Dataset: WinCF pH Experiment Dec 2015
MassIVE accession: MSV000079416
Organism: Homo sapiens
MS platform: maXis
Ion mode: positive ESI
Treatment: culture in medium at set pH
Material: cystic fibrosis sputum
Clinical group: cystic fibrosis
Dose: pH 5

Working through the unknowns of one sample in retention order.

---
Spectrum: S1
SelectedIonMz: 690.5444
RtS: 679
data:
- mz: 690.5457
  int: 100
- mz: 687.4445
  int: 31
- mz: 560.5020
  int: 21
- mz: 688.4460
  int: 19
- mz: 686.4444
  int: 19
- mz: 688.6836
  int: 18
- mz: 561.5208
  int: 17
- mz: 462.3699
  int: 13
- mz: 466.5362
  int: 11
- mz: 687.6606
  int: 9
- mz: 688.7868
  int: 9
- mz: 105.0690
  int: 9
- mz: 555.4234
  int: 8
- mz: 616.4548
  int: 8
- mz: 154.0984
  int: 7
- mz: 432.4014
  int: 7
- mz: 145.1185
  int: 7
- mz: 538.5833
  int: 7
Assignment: By mass alone: 105.0690 C8H9+.

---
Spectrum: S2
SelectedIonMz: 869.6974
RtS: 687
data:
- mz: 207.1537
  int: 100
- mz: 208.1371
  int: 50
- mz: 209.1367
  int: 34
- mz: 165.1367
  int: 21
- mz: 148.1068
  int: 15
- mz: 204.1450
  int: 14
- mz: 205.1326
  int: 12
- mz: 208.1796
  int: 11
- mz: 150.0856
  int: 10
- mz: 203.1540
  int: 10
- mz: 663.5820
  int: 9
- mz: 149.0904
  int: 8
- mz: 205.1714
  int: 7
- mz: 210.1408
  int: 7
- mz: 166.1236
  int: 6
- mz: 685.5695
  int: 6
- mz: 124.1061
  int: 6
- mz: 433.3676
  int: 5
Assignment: By mass alone: 149.0904 C5H13N2O3+, 148.1068 C5H14N3O2+.

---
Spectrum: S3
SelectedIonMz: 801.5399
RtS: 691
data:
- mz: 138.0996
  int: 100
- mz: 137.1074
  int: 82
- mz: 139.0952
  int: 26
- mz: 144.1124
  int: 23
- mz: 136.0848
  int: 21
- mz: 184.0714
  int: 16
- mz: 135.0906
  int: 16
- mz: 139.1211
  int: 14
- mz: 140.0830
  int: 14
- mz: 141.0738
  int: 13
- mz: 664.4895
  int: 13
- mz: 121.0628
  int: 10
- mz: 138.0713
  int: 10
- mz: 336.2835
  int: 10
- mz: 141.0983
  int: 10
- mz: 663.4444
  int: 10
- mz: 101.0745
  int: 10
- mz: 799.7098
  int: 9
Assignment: By mass alone: 137.1074 C8H13N2+, 135.0906 C8H11N2+.

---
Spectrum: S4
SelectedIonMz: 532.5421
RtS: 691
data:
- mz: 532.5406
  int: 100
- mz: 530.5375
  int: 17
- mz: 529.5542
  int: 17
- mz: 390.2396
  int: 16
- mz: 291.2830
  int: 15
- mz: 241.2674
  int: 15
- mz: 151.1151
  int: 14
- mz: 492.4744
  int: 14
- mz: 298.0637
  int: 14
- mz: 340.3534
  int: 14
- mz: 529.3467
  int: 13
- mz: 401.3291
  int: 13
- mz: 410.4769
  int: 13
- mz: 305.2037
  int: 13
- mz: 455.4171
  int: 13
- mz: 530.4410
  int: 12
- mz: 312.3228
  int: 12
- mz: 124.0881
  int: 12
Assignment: Tentative composition C34H71NNaO+. This ion alone may not settle the call. Much of the strong signal is not assigned to this ion.

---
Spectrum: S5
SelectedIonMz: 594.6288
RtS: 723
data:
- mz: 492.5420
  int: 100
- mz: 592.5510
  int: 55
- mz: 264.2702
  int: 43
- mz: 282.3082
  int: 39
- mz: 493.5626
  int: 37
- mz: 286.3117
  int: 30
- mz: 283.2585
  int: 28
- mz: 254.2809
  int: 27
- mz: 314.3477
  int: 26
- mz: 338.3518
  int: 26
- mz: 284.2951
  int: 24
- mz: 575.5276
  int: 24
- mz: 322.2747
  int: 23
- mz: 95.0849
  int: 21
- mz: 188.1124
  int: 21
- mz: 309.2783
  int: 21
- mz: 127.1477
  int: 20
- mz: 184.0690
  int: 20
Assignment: By mass alone: 127.1477 C9H19+, 95.0849 C7H11+.

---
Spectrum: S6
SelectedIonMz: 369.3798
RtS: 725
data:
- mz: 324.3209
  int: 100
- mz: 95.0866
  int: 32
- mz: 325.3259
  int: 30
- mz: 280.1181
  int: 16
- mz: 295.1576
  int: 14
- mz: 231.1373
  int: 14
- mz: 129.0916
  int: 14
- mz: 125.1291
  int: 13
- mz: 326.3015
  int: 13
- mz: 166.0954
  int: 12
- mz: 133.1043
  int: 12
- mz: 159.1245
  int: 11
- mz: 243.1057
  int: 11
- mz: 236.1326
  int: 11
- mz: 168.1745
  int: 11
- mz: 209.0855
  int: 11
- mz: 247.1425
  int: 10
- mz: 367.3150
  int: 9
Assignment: By mass alone: 168.1745 C11H22N+, 129.0916 C7H13O2+.

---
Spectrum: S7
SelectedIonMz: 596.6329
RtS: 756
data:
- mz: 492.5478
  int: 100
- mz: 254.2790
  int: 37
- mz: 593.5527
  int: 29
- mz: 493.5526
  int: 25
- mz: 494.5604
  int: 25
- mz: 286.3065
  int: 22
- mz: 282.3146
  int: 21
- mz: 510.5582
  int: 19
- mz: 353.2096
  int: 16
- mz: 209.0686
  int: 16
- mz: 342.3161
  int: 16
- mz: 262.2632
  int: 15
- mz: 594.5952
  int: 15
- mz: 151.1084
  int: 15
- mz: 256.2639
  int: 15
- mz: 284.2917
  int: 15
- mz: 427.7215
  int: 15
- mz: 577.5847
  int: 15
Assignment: Not annotated.

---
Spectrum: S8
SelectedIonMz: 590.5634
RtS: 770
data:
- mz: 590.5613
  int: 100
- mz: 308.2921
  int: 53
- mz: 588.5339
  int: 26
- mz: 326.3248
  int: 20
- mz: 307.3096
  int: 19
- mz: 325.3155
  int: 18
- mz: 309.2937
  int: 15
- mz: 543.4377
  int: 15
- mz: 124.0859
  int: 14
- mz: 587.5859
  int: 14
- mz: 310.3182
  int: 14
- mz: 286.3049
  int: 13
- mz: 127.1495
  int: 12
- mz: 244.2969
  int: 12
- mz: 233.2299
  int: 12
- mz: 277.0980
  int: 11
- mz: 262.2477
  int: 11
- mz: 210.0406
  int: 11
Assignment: By mass alone: 124.0859 C6H10N3+.

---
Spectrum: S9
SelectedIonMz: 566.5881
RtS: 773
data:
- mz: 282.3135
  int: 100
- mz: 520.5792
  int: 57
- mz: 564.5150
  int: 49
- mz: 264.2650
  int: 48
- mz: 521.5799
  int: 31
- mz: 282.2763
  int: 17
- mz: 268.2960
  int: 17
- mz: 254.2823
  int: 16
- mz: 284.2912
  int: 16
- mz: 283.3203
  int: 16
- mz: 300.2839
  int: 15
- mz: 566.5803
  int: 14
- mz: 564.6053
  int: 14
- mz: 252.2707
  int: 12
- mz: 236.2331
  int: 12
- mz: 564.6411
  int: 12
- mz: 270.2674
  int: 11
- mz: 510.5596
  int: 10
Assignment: Tentative composition C37H76NO2+. This scan alone may not settle the call.

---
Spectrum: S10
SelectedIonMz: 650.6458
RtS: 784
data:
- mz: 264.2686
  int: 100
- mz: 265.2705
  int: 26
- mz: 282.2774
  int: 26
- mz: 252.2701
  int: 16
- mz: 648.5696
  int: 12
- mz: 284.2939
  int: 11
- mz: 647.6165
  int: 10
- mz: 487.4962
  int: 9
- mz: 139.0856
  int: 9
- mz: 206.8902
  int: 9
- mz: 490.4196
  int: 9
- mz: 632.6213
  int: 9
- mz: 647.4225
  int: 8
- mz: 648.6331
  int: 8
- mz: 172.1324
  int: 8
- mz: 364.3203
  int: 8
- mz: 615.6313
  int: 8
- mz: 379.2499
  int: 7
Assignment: Ion C42H84NO3+, likely [M+H]+ of C42H83NO3; structure open. This scan alone may not settle the call. Confidence 0.74.
Annotated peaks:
- m/z 284.2939 C18H38NO+
- m/z 282.2774 C18H36NO+
- m/z 264.2686 C18H34N+
- m/z 172.1324 C9H18NO2+

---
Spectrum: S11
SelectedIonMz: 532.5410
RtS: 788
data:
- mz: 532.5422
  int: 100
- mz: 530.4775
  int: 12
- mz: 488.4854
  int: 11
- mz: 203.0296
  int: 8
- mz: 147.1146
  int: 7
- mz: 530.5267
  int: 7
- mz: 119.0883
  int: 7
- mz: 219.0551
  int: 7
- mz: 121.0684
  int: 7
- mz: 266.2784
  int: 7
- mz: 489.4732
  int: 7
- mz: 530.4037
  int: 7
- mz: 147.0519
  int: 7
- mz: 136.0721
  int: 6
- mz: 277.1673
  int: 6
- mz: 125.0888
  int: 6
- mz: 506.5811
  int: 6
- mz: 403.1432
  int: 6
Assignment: Tentative composition C34H71NNaO+. This ion alone may not settle the call.

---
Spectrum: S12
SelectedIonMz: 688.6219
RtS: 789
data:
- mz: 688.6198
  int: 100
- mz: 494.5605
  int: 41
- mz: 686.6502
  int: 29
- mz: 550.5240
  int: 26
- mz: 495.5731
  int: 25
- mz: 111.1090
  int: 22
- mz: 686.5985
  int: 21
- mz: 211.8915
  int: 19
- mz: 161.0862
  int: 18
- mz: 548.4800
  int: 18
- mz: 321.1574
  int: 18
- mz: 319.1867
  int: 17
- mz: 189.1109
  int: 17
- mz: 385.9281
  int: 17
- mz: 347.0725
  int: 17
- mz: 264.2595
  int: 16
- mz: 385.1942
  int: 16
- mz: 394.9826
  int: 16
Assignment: Tentative composition C42H83NNaO4+. This ion alone may not settle the call.

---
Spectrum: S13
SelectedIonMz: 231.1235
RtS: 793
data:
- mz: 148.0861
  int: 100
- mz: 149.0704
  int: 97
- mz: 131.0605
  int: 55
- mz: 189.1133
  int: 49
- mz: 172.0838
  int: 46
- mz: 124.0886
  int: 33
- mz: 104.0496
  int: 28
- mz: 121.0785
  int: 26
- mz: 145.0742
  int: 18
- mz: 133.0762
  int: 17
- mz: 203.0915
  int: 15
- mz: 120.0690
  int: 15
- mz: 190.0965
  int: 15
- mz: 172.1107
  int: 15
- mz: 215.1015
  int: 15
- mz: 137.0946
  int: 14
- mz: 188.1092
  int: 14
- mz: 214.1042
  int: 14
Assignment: Tentative composition C12H15N4O+. This spectrum alone may not be enough to confirm it. Confidence 0.78.
Annotated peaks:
- m/z 203.0915 C10H11N4O+ (loss of C2H4)
- m/z 190.0965 C10H12N3O+ (loss of C2H3N)
- m/z 189.1133 C10H13N4+ (loss of C2H2O)
- m/z 149.0704 C8H9N2O+ (loss of C4H6N2)
- m/z 148.0861 C8H10N3+ (loss of C4H5NO)
- m/z 137.0946 C9H13O+ (loss of C3H2N4)
- m/z 133.0762 C8H9N2+ (loss of C4H6N2O)
- m/z 131.0605 C8H7N2+
- m/z 104.0496 C7H6N+

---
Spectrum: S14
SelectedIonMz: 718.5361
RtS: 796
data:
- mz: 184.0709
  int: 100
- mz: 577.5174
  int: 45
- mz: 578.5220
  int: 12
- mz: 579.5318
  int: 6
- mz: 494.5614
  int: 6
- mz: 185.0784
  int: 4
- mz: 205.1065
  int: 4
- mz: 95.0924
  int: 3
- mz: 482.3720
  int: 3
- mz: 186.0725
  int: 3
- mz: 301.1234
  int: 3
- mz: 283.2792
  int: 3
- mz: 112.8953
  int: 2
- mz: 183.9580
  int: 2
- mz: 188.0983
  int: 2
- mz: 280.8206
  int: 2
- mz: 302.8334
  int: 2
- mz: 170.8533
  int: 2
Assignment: The ion is C39H77NO8P+. This scan alone may not settle the call.
